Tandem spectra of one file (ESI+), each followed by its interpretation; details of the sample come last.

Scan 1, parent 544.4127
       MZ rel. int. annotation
  84.0809       999 C5H10N+
 104.1071       241 C5H14NO+
 129.1025       204 C6H13N2O+
 189.1238       161 C8H17N2O3+
 499.3533       119 C30H47N2O4+ loss of C2H7N
  86.0965        97 C5H12N+
 130.0865        67 C6H12NO2+
  79.0543        66   C6H7+
  91.0543        65   C7H7+
  67.0544        59   C5H7+
Result: Ion formula probably C32H54N3O4+. Confidence 0.79. Retention 460 s.

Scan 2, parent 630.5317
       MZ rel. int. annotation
 279.2322       999 C18H31O2+
 297.2431       913 C18H33O3+
  81.0701       436   C6H9+
  95.0857       392  C7H11+
 253.2158       270 C16H29O2+
 109.1013       260  C8H13+
  67.0544       249   C5H7+
 567.4602       218
 235.2054       178 C16H27O+
 315.2538       175 C18H35O4+
Result: C36H72NO7+; most likely C36H68O7 as [M+NH4]+. No structure assigned. Confidence 0.90. Retention 461 s.

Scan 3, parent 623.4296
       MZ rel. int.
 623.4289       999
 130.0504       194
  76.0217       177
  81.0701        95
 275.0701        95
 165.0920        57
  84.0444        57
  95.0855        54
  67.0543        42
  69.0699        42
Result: Fragments with one fitting formula: 165.0920 C10H13O2+, 130.0504 C5H8NO3+, 95.0855 C7H11+, 84.0444 C4H6NO+, 81.0701 C6H9+, 69.0699 C5H9+, 67.0543 C5H7+. Retention 461 s.

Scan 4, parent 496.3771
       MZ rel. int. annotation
 104.1072       999 C5H14NO+
 184.0737       936 C5H15NO4P+
  86.0965       530 C5H12N+
 125.0001       275 C2H6O4P+
  60.0811       154 C3H10N+
 478.3296        65
  98.9844        55  H4O4P+
  71.0731        54
  57.0702        35
  71.0856        22
Result: A weak lead: LPC O-17:0, C25H54NO6P, [M+H]+. Confidence 0.59. Retention 476 s.

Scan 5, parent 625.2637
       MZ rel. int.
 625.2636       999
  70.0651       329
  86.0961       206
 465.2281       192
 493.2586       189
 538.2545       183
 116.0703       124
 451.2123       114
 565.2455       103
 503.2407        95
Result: Fragments with one fitting formula: 116.0703 C5H10NO2+, 86.0961 C5H12N+, 70.0651 C4H8N+. Retention 500 s.

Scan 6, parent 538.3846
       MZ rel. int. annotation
 104.1068       999 C5H14NO+
 184.0730       719 C5H15NO4P+
  86.0962       482 C5H12N+
 538.3859       304 precursor
 124.9995       250 C2H6O4P+
  60.0809       131 C3H10N+
  70.0650        77  C4H8N+
  71.0729        42
 421.2357        39
 520.3749        37
Result: C27H57NO7P+; most likely C27H56NO7P as [M+H]+. No structure assigned. Class: Glycerophospholipids. Confidence 0.92. Retention 500 s.

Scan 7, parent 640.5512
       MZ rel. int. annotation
 279.2319       999 C18H31O2+
  95.0855       899  C7H11+
  81.0698       724   C6H9+
 165.0911       593 C10H13O2+
  67.0544       437   C5H7+
 109.1013       332  C8H13+
 123.1167       316  C9H15+
 261.2208       277 C18H29O+
 281.2477       267 C18H33O2+
  97.1012       214  C7H13+
Result: Ion formula probably C38H74NO6+. Confidence 0.57. Retention 524 s.
Structure candidates for C38H70O6 [M+NH4]+, most likely first: CCCCCCC(O)CC=CCCCCCCCC(=O)OCCOC(=O)CCCCCCCC=CCC(O)CCCCCC, p=0.23 | CCCCCCCCC1OC1CCCCCCCC(=O)OCCOC(=O)CCCCCCCC1OC1CCCCCCCC, p=0.07 | something else, p=0.70

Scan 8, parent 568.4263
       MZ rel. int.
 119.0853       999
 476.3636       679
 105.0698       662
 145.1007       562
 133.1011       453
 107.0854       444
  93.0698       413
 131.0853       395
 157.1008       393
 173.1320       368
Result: Fragments with one fitting formula: 173.1320 C13H17+, 157.1008 C12H13+, 145.1007 C11H13+, 133.1011 C10H13+, 131.0853 C10H11+, 119.0853 C9H11+, 107.0854 C8H11+, 105.0698 C8H9+, 93.0698 C7H9+. Retention 538 s.

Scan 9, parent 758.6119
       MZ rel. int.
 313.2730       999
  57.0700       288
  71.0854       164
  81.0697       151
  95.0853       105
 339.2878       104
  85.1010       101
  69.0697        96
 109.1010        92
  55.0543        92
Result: Fragments with one fitting formula: 109.1010 C8H13+, 95.0853 C7H11+, 85.1010 C6H13+, 81.0697 C6H9+, 71.0854 C5H11+, 69.0697 C5H9+, 57.0700 C4H9+, 55.0543 C4H7+. Candidate ion formulas, none certain: C50H80NO4+, score 0.26. Retention 582 s.

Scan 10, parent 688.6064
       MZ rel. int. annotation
 313.2726       999
  57.0699       351   C4H9+
  95.0852       278  C7H11+
  71.0854       255  C5H11+
  83.0855       177  C6H11+
  81.0697       172   C6H9+
 109.1008       145  C8H13+
  67.0542       143   C5H7+
  57.0335       115  C3H5O+
  85.1010       105  C6H13+
Result: C40H82NO7+; most likely C40H78O7 as [M+NH4]+. No structure assigned. Class: Glycerolipids. Confidence 0.89. Retention 586 s.
Structure candidates for C40H78O7 [M+NH4]+, most likely first: CCCCCCCCCCCCCCCCCC(=O)OCC(O)COCC(O)COC(=O)CCCCCCCCCCCCCCC (in silico), p=0.06 | CCCCCCCCCCCCCCCCCC(=O)OCC(COC(=O)CCCCCCCCCCCCCCC)OCC(O)CO, p=0.04 | CCCCCCCCCCCCCCCCCC(=O)OCC(CO)OC(CO)COC(=O)CCCCCCCCCCCCCCC, p=0.04 | something else, p=0.86

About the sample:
Organism or sample type: Mus musculus
MS platform: Q Exactive
Sample: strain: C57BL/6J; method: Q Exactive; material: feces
Dataset: Hyperglycemic Gut Antibiotic Resilience
Tags: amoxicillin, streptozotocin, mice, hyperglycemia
